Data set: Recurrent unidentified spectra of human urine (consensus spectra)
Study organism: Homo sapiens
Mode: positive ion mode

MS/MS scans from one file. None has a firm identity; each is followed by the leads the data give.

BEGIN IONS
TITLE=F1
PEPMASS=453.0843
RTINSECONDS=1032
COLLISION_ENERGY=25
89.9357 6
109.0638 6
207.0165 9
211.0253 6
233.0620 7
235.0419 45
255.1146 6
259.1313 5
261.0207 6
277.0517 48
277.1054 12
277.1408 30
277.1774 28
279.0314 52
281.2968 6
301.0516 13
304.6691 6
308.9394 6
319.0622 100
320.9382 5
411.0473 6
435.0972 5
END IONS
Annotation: Neutral losses: C6H8O6 to 277.0517. Tentative formulas, best first: C18H24NaO8P2+, score 0.29. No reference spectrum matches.

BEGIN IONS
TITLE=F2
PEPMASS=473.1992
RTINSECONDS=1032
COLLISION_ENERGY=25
279.1575 5 C14H24NaO4+
297.1673 100 C14H26NaO5+
393.0681 6
427.1647 4
473.2008 11 C20H34NaO11+ precursor
END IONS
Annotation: Tentative composition C20H34NaO11+.

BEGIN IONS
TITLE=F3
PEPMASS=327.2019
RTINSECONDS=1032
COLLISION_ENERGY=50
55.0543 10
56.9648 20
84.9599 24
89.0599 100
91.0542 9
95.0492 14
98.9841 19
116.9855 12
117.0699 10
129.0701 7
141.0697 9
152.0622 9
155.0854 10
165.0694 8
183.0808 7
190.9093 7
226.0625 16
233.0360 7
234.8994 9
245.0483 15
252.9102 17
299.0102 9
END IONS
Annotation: Tentatively heptaethylene glycol, OCCOCCOCCOCCOCCOCCOCCO (C14H30O8, [M+H]+). Some main peaks are unassigned, so the spectrum may be mixed.

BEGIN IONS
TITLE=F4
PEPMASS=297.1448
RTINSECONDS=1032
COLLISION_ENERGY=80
53.0385 14 C4H5+
55.0542 11 C4H7+
56.0494 16 C3H6N+
56.9649 63
57.0335 19 C3H5O+
58.9326 15
67.0544 21 C5H7+
72.9371 11
79.0542 18 C6H7+
81.0336 100 C5H5O+
81.0698 12 C6H9+
83.0603 11 C4H7N2+
84.0445 88 C4H6NO+
84.9599 29
90.9476 20
91.0544 20 C7H7+
94.0414 59 C6H6O+•
95.0493 32 C6H7O+
116.9660 12
123.0806 60 C8H11O+
130.9328 14
141.9821 11
END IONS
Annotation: Tentative composition C14H21N2O5+.

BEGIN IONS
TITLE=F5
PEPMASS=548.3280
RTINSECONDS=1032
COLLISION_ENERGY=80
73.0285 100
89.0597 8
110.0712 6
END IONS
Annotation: By mass alone: 110.0712 C5H8N3+, 89.0597 C4H9O2+, 73.0285 C3H5O2+. No confident formula. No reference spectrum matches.

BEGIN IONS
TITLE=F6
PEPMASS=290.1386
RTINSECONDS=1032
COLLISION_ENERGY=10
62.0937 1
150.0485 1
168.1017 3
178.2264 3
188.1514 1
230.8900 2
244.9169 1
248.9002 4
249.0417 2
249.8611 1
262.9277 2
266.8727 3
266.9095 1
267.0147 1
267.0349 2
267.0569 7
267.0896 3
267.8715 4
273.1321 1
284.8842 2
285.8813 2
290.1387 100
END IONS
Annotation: Ion formula C16H20NO4+; adduct and structure open.

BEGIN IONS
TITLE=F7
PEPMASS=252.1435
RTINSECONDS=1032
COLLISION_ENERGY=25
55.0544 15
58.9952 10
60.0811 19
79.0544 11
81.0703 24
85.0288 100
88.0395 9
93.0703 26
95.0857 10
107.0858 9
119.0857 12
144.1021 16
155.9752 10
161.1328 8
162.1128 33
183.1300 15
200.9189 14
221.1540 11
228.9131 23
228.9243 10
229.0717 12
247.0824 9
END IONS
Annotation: By mass alone: 162.1128 C7H16NO3+, 161.1328 C12H17+, 144.1021 C7H14NO2+, 119.0857 C9H11+, 107.0858 C8H11+, 95.0857 C7H11+, 93.0703 C7H9+, 88.0395 C3H6NO2+, 81.0703 C6H9+, 79.0544 C6H7+, 60.0811 C3H10N+, 55.0544 C4H7+. No confident formula. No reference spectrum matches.

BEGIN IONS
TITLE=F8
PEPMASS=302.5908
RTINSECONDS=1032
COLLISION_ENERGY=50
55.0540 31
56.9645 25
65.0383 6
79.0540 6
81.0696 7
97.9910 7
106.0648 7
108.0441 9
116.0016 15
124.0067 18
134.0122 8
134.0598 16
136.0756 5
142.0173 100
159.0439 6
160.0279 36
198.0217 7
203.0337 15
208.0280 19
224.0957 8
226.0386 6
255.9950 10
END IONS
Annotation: By mass alone: 81.0696 C6H9+, 79.0540 C6H7+, 65.0383 C5H5+, 55.0540 C4H7+. No confident formula. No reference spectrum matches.

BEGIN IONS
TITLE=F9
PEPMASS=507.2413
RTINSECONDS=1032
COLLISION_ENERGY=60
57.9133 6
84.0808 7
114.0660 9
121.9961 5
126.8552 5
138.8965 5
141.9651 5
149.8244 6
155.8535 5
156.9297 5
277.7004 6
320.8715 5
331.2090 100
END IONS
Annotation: Neutral losses: C6H8O6 to 331.2090. By mass alone: 114.0660 C4H8N3O+, 84.0808 C5H10N+. No confident formula. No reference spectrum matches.

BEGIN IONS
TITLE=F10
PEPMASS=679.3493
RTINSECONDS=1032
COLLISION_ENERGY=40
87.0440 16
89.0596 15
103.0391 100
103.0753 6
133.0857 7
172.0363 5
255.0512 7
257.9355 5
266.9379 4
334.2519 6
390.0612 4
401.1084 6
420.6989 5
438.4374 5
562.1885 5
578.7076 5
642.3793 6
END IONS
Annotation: By mass alone: 133.0857 C6H13O3+, 103.0753 C5H11O2+, 103.0391 C4H7O3+, 89.0596 C4H9O2+, 87.0440 C4H7O2+. No confident formula. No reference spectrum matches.

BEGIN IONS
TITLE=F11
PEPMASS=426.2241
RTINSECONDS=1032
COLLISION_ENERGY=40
83.0856 7 C6H11+
84.0807 21 C5H10N+
104.0529 15
110.0965 100 C7H12N+
126.0911 14 C7H12NO+
128.0705 17 C6H10NO2+
136.0754 19 C8H10NO+
141.0184 6 C6H5O4+
153.1024 11 C8H13N2O+
154.0860 16 C8H12NO2+
164.0706 8 C9H10NO2+
169.8587 6
171.1513 6
181.0971 11 C9H13N2O2+
194.1175 6 C11H16NO2+
195.1130 8 C10H15N2O2+
232.1351 7
241.1185 17 C11H17N2O4+
255.2570 6
275.2293 6
366.2038 13 C18H28N3O5+ (C2H4O2 lost)
398.7156 6
END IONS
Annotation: Tentative composition C20H32N3O7+.

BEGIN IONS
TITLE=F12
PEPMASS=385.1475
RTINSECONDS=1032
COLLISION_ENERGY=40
97.0650 10 C6H9O+
107.0857 9 C8H11+
109.0648 16 C7H9O+
109.1012 8 C8H13+
133.1010 13 C10H13+
135.0808 8 C9H11O+
135.1169 8 C10H15+
163.0001 9 C6H4NaO4+
171.0802 14 C12H11O+
178.2295 13
209.0807 8 C11H13O4+
209.1151 100 C10H18NaO3+
227.0595 21
245.0485 9
245.0697 32
264.0388 9
273.0442 9
282.9969 7
301.0062 17
319.0174 9
341.0007 13
359.0135 9
END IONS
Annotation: Tentative composition C16H26NaO9+.

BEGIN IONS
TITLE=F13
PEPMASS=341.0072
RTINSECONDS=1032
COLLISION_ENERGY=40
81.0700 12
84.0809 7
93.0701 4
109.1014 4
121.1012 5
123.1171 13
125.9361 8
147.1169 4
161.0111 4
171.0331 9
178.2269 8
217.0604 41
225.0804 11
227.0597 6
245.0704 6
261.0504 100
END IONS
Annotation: Neutral losses: SO3 to 261.0504. By mass alone: 123.1171 C9H15+, 121.1012 C9H13+, 84.0809 C5H10N+, 81.0700 C6H9+. No confident formula. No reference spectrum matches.

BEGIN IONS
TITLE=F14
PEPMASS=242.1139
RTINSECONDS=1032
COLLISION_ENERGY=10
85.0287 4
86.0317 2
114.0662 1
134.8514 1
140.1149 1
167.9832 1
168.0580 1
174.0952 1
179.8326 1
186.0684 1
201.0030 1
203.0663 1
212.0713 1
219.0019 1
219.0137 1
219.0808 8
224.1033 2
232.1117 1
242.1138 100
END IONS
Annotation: Neutral losses: H2O to 224.1033. By mass alone: 114.0662 C4H8N3O+, 85.0287 C4H5O2+. No confident formula. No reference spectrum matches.

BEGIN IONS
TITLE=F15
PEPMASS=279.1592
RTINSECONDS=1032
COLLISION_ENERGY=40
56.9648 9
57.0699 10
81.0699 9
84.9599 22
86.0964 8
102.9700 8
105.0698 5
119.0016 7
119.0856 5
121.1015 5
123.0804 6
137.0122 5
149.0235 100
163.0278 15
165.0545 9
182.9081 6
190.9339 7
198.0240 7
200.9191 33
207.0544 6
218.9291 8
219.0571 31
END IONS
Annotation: C16H23O4+; most likely C16H22O4 as [M+H]+. No structure assigned.

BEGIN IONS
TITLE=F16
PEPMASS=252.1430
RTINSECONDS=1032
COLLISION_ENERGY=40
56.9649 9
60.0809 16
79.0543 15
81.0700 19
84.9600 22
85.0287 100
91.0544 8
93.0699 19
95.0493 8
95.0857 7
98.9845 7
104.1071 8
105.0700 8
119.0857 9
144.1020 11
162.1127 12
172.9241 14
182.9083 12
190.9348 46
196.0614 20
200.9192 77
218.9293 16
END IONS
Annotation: By mass alone: 162.1127 C7H16NO3+, 144.1020 C7H14NO2+, 119.0857 C9H11+, 105.0700 C8H9+, 104.1071 C5H14NO+, 95.0857 C7H11+, 95.0493 C6H7O+, 93.0699 C7H9+, 91.0544 C7H7+, 81.0700 C6H9+, 79.0543 C6H7+, 60.0809 C3H10N+. No confident formula. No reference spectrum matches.

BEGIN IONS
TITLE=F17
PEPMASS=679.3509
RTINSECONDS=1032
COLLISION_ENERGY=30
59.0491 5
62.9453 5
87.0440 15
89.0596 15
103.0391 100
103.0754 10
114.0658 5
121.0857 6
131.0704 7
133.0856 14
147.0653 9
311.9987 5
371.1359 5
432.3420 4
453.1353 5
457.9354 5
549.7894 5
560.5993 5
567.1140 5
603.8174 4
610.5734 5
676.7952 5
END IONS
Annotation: By mass alone: 147.0653 C6H11O4+, 131.0704 C6H11O3+, 121.0857 C5H13O3+, 103.0754 C5H11O2+, 103.0391 C4H7O3+, 89.0596 C4H9O2+, 87.0440 C4H7O2+, 59.0491 C3H7O+. No confident formula. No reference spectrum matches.

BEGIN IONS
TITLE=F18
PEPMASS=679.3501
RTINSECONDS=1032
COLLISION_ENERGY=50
59.0492 7 C3H7O+
87.0441 16 C4H7O2+
89.0596 17
100.9896 6
103.0391 100 C4H7O3+
111.0137 6
198.9897 7
202.1434 6 C10H20NO3+
207.0544 8
223.8877 7
229.0358 7
233.0689 8
255.0516 22 C12H7N4O3+
269.0312 21
299.0788 8 C14H11N4O4+
313.0574 17 C14H9N4O5+
334.0927 7
357.0854 7
367.1868 8 C18H27N2O6+
408.2327 6 C29H30NO+
575.5920 7
597.1362 7
END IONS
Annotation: Tentative composition C40H47N4O6+.

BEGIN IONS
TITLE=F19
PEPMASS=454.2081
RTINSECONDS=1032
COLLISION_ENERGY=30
86.0966 19 C5H12N+
146.0600 14 C9H8NO+
278.1749 100 C16H24NO3+
END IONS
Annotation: C22H32NO9+; most likely C22H31NO9 as [M+H]+. No structure assigned. A better scan would help confirm this.

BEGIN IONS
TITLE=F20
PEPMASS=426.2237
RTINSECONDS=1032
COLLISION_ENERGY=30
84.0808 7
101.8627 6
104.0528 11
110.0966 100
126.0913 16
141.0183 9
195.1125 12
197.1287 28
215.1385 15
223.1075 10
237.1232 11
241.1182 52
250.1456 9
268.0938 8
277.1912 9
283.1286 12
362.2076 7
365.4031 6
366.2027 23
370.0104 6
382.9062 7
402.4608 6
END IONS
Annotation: Neutral losses: C2H4O2 to 366.2027. By mass alone: 141.0183 C6H5O4+, 126.0913 C7H12NO+, 110.0966 C7H12N+, 84.0808 C5H10N+. Tentative formulas, best first: C20H32N3O7+, score 0.37. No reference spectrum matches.

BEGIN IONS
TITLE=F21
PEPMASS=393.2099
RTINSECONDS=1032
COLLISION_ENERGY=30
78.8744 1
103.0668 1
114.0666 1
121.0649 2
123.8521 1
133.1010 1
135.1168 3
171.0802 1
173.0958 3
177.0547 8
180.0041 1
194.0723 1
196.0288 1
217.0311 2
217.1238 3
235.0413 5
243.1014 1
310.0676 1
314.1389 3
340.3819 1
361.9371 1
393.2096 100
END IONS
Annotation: Tentative composition C16H34NaO9+. Another ion of the same compound would help confirm this.

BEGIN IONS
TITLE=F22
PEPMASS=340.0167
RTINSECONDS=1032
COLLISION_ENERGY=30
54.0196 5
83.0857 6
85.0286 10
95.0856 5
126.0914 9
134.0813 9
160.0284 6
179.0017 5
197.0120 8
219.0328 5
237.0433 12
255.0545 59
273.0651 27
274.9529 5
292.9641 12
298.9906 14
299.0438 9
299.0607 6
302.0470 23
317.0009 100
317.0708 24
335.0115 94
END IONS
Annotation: By mass alone: 134.0813 C5H12NO3+, 126.0914 C7H12NO+, 95.0856 C7H11+, 85.0286 C4H5O2+, 83.0857 C6H11+. No confident formula. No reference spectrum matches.
